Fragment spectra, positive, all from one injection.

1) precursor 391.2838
391.283; 6 [C24H39O4+ precursor]
374.278; 18
373.273; 74 [C24H37O3+ (H2O lost)]
357.268; 5
356.264; 28
355.263; 100 [C24H35O2+ (2 H2O lost)]
338.257; 8
337.252; 30 [C24H33O+ (3 H2O lost)]
319.241; 4
247.168; 4 [C16H23O2+ (C8H16O2 lost)]
227.141; 4
199.149; 6 [C15H19+ (C9H20O4 lost)]
173.134; 4 [C13H17+]
159.116; 8 [C12H15+]
Interpretation: [M+H]+ of C24H38O4; best candidate, uncertain: 12-Ketolithocholic acid, CC(CCC(=O)O)C1CCC2C3CCC4CC(O)CCC4(C)C3CC(=O)C12C. RT 293 s.
Structure candidates for C24H38O4 [M+H]+, most likely first: 12-Ketolithocholic acid, CC(CCC(=O)O)C1CCC2C3CCC4CC(O)CCC4(C)C3CC(=O)C12C: 0.57; CC(CCC(=O)O)C1CCC2C3CCC4CCCCC4(C)C3C(=O)C(O)C12C: 0.07; 3beta-Hydroxy-11-oxo-5beta-cholan-24-oic Acid, CC(CCC(=O)O)C1CCC2C3CCC4CC(O)CCC4(C)C3C(=O)CC12C: 0.04; 3a,7k-chenodeoxy-cholic-acid, CC(CCC(=O)O)C1CCC2C3C(=O)CC4CC(O)CCC4(C)C3CCC12C: 0.04; 7beta-Hydroxy-12-oxo-5beta-cholan-24-oic Acid, CC(CCC(=O)O)C1CCC2C3C(O)CC4CCCCC4(C)C3CC(=O)C12C: 0.04; none of these: 0.24

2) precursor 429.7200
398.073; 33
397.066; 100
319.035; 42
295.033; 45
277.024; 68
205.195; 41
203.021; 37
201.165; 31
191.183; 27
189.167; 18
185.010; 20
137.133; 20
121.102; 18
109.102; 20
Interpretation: By mass alone: 137.133 C10H17+, 121.102 C9H13+, 109.102 C8H13+. No confident formula. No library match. RT 313 s.

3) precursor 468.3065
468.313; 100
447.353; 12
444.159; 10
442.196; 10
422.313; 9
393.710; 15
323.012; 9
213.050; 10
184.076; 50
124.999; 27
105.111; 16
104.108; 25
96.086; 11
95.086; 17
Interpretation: Ion formula probably C22H47NO7P+. RT 326 s.

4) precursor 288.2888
288.288; 100 [C17H38NO2+ precursor]
286.055; 6
271.278; 19
270.278; 78 [C17H36NO+ (H2O lost)]
267.029; 6
252.271; 7 [C17H34N+ (2 H2O lost)]
241.280; 6
240.266; 19
219.019; 7
147.122; 6
139.102; 7
125.133; 9 [C9H17+ (C8H21NO2 lost)]
95.083; 6
90.978; 11
Interpretation: Ion formula probably C17H38NO2+. RT 314 s.

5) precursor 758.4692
758.465; 52 [C39H68NO13+ precursor]
755.334; 7
727.500; 5
689.558; 5
621.159; 5
600.376; 14 [C31H54NO10+ (C8H14O3 lost)]
377.090; 6
326.193; 7
291.128; 7
200.129; 100 [C10H18NO3+]
169.087; 14 [C9H13O3+]
145.108; 6
144.103; 14 [C7H14NO2+]
126.091; 14 [C7H12NO+]
Interpretation: Ion formula probably C39H68NO13+. RT 286 s.

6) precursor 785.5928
376.296; 4
375.288; 14 [C24H39O3+]
359.289; 4
358.281; 26
357.278; 100 [C24H37O2+]
339.264; 4
275.199; 4
221.156; 4
215.182; 5
195.138; 2
193.122; 2
181.121; 2
161.130; 3
149.130; 5
Interpretation: Composition C48H81O8+; not identified further. A better scan would help confirm this. RT 312 s.
Structure candidates for C24H40O4 [2M+H]+, most likely first: ChenoDeoxyCholic acid, CC(CCC(=O)O)C1CCC2C3C(O)CC4CC(O)CCC4(C)C3CCC12C: 0.23; Deoxycholic acid, CC(CCC(=O)O)C1CCC2C3CCC4CC(O)CCC4(C)C3CC(O)C12C: 0.12; Hyodeoxycholic acid, CC(CCC(=O)O)C1CCC2C3CC(O)C4CC(O)CCC4(C)C3CCC12C: 0.08; CC(CCC(=O)O)C1CCC2C3CCC4CC(O)CCC4(C)C3C(O)CC12C: 0.07; 1beta,3alpha-Dihydroxy-5beta-cholan-24-oic Acid, CC(CCC(=O)O)C1CCC2C3CCC4CC(O)CC(O)C4(C)C3CCC12C: 0.06; none of these: 0.44

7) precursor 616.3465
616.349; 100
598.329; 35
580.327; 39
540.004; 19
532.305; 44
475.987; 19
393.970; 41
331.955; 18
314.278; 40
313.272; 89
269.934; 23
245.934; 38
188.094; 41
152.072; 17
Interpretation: Ion formula probably C27H55NO12P+. RT 338 s.

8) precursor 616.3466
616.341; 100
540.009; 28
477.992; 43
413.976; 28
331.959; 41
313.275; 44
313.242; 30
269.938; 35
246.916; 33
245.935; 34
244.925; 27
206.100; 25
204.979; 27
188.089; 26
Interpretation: Ion formula probably C27H55NO12P+. Some main peaks are unassigned, so the spectrum may be mixed. RT 336 s.

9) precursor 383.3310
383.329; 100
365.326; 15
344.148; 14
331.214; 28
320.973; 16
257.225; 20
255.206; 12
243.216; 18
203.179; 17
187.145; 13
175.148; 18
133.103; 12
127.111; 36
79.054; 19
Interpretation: Ion formula probably C27H43O+. RT 316 s.

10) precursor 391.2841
391.283; 8 [C24H39O4+ precursor]
374.276; 16
373.273; 62 [C24H37O3+ (H2O lost)]
356.266; 26
355.263; 100 [C24H35O2+ (2 H2O lost)]
338.256; 8
337.253; 36 [C24H33O+ (3 H2O lost)]
259.168; 4 [C17H23O2+ (C7H16O2 lost)]
241.197; 4
199.146; 7
191.143; 4
173.130; 4
165.127; 4
159.117; 5 [C12H15+]
Interpretation: [M+H-H2O]+ of C24H40O5; probably cholic acid, CC(CCC(=O)O)C1CCC2C3C(O)CC4CC(O)CCC4(C)C3CC(O)C12C or a near isomer. RT 294 s.
Structure candidates, most likely first: cholic acid, CC(CCC(=O)O)C1CCC2C3C(O)CC4CC(O)CCC4(C)C3CC(O)C12C as [M+H-H2O]+: 0.36; CC(CCC(=O)O)C1CCC2C3CCC4CC(O)CCC4(C)C34OC4CC12C as [M+H]+: 0.04; 3beta-Hydroxy-11-oxo-5beta-cholan-24-oic Acid, CC(CCC(=O)O)C1CCC2C3CCC4CC(O)CCC4(C)C3C(=O)CC12C as [M+H]+: 0.04; CC(CCC(=O)O)C1CCC2C3C(O)CC4CC(O)CCC4(C)C3C(O)CC12C as [M+H-H2O]+: 0.04; 3alpha,12alpha,15alpha-Trihydroxy-5beta-cholan-24-oic Acid, CC(CCC(=O)O)C1CC(O)C2C3CCC4CC(O)CCC4(C)C3CC(O)C12C as [M+H-H2O]+: 0.04; none of these: 0.48

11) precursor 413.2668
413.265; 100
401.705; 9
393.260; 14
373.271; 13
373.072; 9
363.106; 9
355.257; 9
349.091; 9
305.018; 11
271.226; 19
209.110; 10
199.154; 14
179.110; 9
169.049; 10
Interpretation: Ion formula probably C24H38NaO4+. A better scan would help confirm this. RT 294 s.

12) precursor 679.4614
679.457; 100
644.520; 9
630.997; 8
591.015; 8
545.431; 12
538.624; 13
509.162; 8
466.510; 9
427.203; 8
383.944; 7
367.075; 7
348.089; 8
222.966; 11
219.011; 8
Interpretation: Ion formula probably C33H68NaO12+. Another ion of the same compound would help confirm this. RT 307 s.

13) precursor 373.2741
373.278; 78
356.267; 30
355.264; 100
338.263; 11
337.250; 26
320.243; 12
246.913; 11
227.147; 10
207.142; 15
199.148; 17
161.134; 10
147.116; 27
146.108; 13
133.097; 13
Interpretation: Neutral losses: H2O to 355.264. By mass alone: 161.134 C12H17+. No confident formula. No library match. RT 294 s.

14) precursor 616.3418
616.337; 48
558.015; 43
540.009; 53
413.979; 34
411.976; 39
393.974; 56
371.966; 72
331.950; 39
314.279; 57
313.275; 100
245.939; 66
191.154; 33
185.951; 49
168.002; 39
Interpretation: Ion formula probably C27H55NO12P+. A better scan would help confirm this. Some main peaks are unassigned, so the spectrum may be mixed. RT 330 s.

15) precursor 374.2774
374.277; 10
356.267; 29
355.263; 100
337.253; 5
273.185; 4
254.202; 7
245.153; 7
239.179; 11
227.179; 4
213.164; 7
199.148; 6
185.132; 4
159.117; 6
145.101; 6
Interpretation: By mass alone: 159.117 C12H15+, 145.101 C11H13+. No confident formula. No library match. RT 272 s.

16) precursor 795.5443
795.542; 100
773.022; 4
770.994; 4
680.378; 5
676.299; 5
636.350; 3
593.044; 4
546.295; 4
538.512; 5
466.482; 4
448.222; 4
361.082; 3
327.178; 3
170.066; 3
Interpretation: Ion formula probably C39H80NaO14+. Another ion of the same compound would help confirm this. RT 341 s.

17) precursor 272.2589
255.254; 29
254.248; 100 [C16H32NO+ (H2O lost)]
254.204; 9
236.237; 19 [C16H30N+ (2 H2O lost)]
195.012; 9
189.046; 9
188.916; 10
183.180; 9
181.110; 11
176.937; 8
163.121; 8
139.150; 9
105.992; 11
86.037; 9
Interpretation: C16H34NO2+; most likely C16H33NO2 as [M+H]+. No structure assigned. RT 292 s.

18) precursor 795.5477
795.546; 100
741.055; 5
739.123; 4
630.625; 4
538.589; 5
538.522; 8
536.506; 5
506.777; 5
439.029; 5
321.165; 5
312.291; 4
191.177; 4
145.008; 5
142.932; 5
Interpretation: Ion formula probably C39H80NaO14+. Another ion of the same compound would help confirm this. RT 340 s.

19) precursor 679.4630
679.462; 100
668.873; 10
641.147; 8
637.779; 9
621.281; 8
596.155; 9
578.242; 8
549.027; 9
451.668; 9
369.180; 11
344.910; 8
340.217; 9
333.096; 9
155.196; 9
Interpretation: Ion formula probably C33H68NaO12+. Another ion of the same compound would help confirm this. RT 307 s.

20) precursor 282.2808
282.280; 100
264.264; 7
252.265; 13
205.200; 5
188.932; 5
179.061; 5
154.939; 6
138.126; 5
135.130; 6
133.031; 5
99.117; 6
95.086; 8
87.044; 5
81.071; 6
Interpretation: Ion formula probably C18H36NO+. A better scan would help confirm this. RT 331 s.

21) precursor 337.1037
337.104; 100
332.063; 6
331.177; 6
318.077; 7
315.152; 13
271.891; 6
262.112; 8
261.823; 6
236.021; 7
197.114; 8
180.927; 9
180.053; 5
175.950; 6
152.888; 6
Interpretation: Ion formula probably C18H18NaO5+. Another ion of the same compound would help confirm this. RT 301 s.

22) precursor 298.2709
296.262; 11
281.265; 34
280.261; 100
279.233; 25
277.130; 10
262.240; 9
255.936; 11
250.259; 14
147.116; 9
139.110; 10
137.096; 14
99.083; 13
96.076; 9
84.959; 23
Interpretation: Neutral losses: H2O to 280.261. No confident formula. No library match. RT 308 s.

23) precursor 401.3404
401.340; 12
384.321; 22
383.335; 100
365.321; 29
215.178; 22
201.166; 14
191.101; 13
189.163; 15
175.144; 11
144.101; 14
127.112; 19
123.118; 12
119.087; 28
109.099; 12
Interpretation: Composition C27H45O2+; not identified further. RT 316 s.

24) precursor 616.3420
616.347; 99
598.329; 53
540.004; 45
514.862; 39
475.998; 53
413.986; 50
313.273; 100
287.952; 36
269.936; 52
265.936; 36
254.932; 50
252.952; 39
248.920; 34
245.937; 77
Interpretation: Ion formula probably C27H55NO12P+. A better scan would help confirm this. Some main peaks are unassigned, so the spectrum may be mixed. RT 334 s.

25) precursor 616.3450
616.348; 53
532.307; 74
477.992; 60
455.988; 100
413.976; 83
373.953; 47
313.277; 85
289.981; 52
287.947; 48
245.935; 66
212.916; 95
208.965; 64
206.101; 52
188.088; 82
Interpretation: Composition C27H55NO12P+; not identified further. A better scan would help confirm this. Some main peaks are unassigned, so the spectrum may be mixed. RT 336 s.

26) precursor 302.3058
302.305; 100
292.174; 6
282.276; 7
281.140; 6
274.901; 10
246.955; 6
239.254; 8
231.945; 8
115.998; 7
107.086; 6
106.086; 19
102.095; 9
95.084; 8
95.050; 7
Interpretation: Composition C18H40NO2+; not identified further. RT 316 s.

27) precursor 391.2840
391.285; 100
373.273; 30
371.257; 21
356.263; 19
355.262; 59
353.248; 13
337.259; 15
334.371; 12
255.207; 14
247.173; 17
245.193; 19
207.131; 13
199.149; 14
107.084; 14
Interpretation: Composition C24H39O4+; not identified further. RT 288 s.

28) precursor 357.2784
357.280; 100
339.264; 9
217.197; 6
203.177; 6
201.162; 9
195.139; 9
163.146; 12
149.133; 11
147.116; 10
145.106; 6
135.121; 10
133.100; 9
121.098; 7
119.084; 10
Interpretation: Composition C24H37O2+; not identified further. RT 310 s.

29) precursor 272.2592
262.150; 12
261.155; 7
261.067; 7
255.250; 30
254.246; 100 [C16H32NO+ (H2O lost)]
251.123; 7
231.119; 7
224.236; 10 [C15H30N+ (CH4O2 lost)]
223.072; 7
180.985; 7
154.942; 8
135.116; 8 [C10H15+ (C6H19NO2 lost)]
133.104; 11
93.069; 8 [C7H9+ (C9H25NO2 lost)]
Interpretation: C16H34NO2+; most likely C16H33NO2 as [M+H]+. No structure assigned. RT 290 s.

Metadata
Source: Homo sapiens
Mass spectrometer: impact
Preparation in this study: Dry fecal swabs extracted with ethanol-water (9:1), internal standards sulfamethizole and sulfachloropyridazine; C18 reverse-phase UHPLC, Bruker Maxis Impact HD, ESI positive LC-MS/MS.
Material: feces
Extract: ethanol-water (9:1)
Time: day 18
Method: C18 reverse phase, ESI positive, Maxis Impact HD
Clinical group: healthy
Data set: Malawi Legume Study
